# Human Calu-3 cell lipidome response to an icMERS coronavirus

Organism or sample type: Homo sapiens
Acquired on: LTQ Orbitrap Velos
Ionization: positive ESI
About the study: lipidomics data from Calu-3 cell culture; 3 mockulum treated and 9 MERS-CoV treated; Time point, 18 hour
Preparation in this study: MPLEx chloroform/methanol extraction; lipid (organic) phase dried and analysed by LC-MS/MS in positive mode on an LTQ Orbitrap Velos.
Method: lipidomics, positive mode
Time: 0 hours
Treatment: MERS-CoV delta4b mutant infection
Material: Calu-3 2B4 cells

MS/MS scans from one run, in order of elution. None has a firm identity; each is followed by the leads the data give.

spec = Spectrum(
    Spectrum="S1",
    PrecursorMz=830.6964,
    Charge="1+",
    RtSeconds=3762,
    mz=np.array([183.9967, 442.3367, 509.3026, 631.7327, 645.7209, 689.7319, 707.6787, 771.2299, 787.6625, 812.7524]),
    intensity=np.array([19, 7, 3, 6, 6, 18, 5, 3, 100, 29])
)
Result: Ion formula probably C48H97NO7P+. A better scan would help confirm this.

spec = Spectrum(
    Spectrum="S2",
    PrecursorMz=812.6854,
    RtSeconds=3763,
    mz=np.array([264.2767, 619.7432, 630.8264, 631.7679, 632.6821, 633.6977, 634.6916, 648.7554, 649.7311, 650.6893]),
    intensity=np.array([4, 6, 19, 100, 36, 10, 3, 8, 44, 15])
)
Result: Ion formula probably C48H95NO6P+. Another ion of the same compound would help confirm this. Some main peaks are unassigned, so the spectrum may be mixed.

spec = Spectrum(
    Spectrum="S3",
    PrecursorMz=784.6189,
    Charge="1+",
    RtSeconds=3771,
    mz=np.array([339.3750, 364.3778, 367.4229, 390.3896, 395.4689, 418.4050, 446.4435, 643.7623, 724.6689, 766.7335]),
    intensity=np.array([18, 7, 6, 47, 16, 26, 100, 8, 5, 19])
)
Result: The ion is C45H87NO7P+. A better scan would help confirm this.

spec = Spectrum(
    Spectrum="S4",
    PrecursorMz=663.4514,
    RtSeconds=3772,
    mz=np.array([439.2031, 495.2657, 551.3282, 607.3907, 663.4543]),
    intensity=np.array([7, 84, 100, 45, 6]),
    assignment=["C26H32O4P+", "C30H40O4P+", "C34H48O4P+", "C38H56O4P+", "C42H64O4P+ precursor"]
)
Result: Likely Tris(2,4-di-tert-butylphenyl)phosphate, CC(C)(C)c1ccc(OP(=O)(Oc2ccc(C(C)(C)C)cc2C(C)(C)C)Oc2ccc(C(C)(C)C)cc2C(C)(C)C)c(C(C)(C)C)c1 or a close isomer (C42H63O4P, [M+H]+). Class: Organic phosphoric acids and derivatives.
Ranked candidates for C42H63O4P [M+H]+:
  Tris(2,4-di-tert-butylphenyl)phosphate, CC(C)(C)c1ccc(OP(=O)(Oc2ccc(C(C)(C)C)cc2C(C)(C)C)Oc2ccc(C(C)(C)C)cc2C(C)(C)C)c(C(C)(C)C)c1 0.40
  tris(3,5-ditert-butylphenyl) phosphate, CC(C)(C)c1cc(OP(=O)(Oc2cc(C(C)(C)C)cc(C(C)(C)C)c2)Oc2cc(C(C)(C)C)cc(C(C)(C)C)c2)cc(C(C)(C)C)c1 0.04
  not listed 0.56

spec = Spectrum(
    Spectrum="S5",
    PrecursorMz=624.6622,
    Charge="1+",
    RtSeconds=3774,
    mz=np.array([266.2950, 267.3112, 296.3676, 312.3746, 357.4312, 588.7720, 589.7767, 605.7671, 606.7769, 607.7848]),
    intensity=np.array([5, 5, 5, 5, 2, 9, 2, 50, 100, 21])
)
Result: Reads as inorganic or metal-containing ion.

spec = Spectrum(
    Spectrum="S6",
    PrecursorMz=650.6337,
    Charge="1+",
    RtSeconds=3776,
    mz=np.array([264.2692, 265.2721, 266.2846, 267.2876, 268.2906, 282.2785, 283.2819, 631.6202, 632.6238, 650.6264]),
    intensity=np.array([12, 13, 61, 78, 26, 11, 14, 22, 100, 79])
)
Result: Ion formula probably C42H82NO3+. What was isolated is the M+2 isotope of that ion.

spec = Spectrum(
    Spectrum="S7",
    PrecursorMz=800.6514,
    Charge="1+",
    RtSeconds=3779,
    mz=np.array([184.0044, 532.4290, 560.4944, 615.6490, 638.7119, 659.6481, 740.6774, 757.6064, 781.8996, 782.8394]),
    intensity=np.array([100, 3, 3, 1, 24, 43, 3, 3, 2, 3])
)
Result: Ion formula probably C46H91NO7P+. A better scan would help confirm this.

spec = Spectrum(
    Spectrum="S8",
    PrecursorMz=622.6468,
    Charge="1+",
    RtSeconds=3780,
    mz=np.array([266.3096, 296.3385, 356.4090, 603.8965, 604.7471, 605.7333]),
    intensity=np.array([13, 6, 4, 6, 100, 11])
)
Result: The ion is C41H84NO2+. A better scan would help confirm this.

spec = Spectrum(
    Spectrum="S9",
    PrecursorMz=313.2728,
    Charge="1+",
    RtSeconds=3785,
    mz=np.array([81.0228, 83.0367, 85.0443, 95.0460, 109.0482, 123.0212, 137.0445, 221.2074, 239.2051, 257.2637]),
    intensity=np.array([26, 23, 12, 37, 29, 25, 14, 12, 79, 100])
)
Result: Ion formula probably C19H37O3+. A better scan would help confirm this. Some main peaks are unassigned, so the spectrum may be mixed.

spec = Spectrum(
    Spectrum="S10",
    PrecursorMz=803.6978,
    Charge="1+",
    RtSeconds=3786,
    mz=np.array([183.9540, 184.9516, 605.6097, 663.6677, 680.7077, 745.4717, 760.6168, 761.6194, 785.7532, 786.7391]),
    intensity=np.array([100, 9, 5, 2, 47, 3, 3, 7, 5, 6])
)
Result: The ion is C46H96N2O6P+. A better scan would help confirm this.

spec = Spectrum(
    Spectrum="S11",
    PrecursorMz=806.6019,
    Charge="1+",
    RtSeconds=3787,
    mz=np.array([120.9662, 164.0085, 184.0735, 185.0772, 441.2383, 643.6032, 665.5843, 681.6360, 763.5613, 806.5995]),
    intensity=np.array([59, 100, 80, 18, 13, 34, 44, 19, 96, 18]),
    assignment=["", "C2H8NNaO4P+", "", "", "", "C43H79O3+", "", "", "C43H81NaO7P+", "C45H86NNaO7P+ precursor"]
)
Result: Ion formula probably C45H86NNaO7P+. Class: Glycerophospholipids.

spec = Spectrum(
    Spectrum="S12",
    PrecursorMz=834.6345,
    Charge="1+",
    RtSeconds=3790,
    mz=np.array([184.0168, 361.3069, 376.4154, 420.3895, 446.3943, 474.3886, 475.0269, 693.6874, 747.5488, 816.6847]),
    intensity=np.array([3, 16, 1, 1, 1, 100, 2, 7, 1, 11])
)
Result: The ion is C49H89NO7P+. A better scan would help confirm this.

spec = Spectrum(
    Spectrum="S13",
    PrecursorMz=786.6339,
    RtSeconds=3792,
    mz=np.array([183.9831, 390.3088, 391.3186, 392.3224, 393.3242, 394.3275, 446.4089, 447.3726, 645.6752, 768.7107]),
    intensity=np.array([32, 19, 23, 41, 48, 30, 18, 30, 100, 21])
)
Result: Ion formula probably C45H89NO7P+.

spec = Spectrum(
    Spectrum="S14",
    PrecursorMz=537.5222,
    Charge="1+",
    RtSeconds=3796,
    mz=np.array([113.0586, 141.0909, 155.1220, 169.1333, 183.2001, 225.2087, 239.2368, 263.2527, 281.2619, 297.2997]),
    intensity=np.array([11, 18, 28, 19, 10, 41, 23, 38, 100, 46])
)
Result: Ion formula probably C35H69O3+. Another ion of the same compound would help confirm this. Some main peaks are unassigned, so the spectrum may be mixed.

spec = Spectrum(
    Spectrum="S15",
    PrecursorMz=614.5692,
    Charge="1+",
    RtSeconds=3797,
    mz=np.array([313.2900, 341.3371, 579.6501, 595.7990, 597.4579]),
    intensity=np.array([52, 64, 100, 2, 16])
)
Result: The ion is C37H76NO5+. A better scan would help confirm this. Some main peaks are unassigned, so the spectrum may be mixed.
